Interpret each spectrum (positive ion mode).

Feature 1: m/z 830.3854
603.262,100
371.156,54
470.225,31
353.145,21
256.129,18 C11H18N3O4+
604.265,17
585.252,15
442.230,13
397.208,13
284.124,13
325.150,12
496.277,9
452.213,8
383.193,8
155.081,8 C7H11N2O2+
200.139,7 C9H18N3O2+
238.119,7 C11H16N3O3+
468.281,6
Result: Tentative composition C34H56N9O15+. tR 2.3 min.

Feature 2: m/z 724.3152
437.203,100
185.092,38 C8H13N2O3+
253.118,33 C12H17N2O4+
314.150,32 C17H20N3O3+
120.081,22 C8H10N+
167.082,20 C8H11N2O2+
217.082,19 C8H13N2O5+
332.160,19
419.192,16
438.206,15
508.240,15
288.119,15
235.108,15 C12H15N2O3+
157.097,11 C7H13N2O2+
322.140,10
484.219,8
256.129,7
340.150,6
Result: Ion C31H46N7O13+, likely [M+H]+ of C31H45N7O13; structure open. tR 2.1 min.
Ranked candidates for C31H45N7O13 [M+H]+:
- CC(NC(=O)C(CCC(=O)O)NC(=O)C(N)CO)C(=O)N1CCCC1C(=O)NC(CO)C(=O)NC(Cc1ccccc1)C(=O)NC(CO)C(=O)O (in silico), p=0.16
- CC(NC(=O)C(CO)NC(=O)C(N)CCC(=O)O)C(=O)N1CCCC1C(=O)NC(CO)C(=O)NC(Cc1ccccc1)C(=O)NC(CO)C(=O)O (in silico), p=0.04
- none of these, p=0.80

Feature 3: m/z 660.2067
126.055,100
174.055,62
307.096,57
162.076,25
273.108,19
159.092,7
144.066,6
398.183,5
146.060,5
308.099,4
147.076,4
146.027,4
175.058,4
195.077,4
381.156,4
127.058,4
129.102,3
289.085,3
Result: Fragments with one fitting formula: 159.092 C10H11N2+, 144.066 C6H10NO3+, 126.055 C6H8NO2+. Formula: undetermined. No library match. tR 2.1 min.

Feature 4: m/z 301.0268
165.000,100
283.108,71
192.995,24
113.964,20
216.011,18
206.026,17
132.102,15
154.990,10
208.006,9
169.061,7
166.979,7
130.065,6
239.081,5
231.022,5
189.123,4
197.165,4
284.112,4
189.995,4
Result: Reads as iron adduct ion (FeC13H13N2O3+). tR 2.0 min.

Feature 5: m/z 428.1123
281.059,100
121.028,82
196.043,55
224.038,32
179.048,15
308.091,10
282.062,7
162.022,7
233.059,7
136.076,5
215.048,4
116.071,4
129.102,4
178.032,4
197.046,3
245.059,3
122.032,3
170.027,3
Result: Tentative formulas, best first: C17H22N3O8S+ 0.57. If right, neutral C17H21N3O8S, [M+H]+. Under C17H22N3O8S+: assigned ions: 308.091 C10H18N3O6S+, 281.059 C12H13N2O4S+, 224.038 C10H10NO3S+, 196.043 C9H10NO2S+, 162.022 C5H8NO3S+, 136.076 C8H10NO+, 121.028 C7H5O2+. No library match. tR 2.0 min.

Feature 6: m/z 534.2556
129.102,100 C6H13N2O+
534.257,23 C25H36N5O8+ precursor
294.181,12 C15H24N3O3+
301.101,8
116.071,6 C5H10NO2+
387.187,6 C16H27N4O7+
240.134,6 C11H18N3O3+
130.086,4 C6H12NO2+
130.106,4
516.245,4
110.071,4
120.081,3
327.081,3
147.113,3
351.165,3
185.165,2
369.177,2
203.103,2
Result: Ion C25H36N5O8+, likely [M+H]+ of C25H35N5O8; structure open. tR 1.9 min.
Ranked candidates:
- NCCCCC(NC(=O)C(CCC(=O)O)NC(=O)C1CCC(=O)N1)C(=O)NC(Cc1ccccc1)C(=O)O as [M+H]+ (in silico), p=0.09
- NCCCCC(NC(=O)C(CCC(=O)O)NC(=O)C(N)CCC(=O)O)C(=O)NC(Cc1ccccc1)C(=O)O as [M+H-H2O]+ (in silico), p=0.03
- none of these, p=0.88

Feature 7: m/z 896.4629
474.210,100
684.346,89
656.351,33
571.262,21
213.123,20 C10H17N2O3+
363.177,20
685.349,17
266.125,17
446.214,14
346.151,14
475.212,13
896.463,9 C42H62N11O11+ precursor
657.354,7
476.262,7
639.324,6
191.081,5 C10H11N2O2+
572.266,4
667.318,4
Result: Tentative composition C42H62N11O11+. tR 2.3 min.

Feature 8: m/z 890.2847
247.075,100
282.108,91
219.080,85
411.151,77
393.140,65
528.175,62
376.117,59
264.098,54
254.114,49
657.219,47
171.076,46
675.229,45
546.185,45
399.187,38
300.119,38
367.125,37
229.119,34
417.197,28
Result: Fragments with one fitting formula: 171.076 C7H11N2O3+. Formula: undetermined. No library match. tR 2.1 min.

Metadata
Organism or sample type: Streptomyces sp.
MS platform: Q Exactive
Material: culture extract
Time: 14 days
Method: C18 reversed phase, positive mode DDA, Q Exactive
Extract: methanol
Medium: ISP-2 agar
Study: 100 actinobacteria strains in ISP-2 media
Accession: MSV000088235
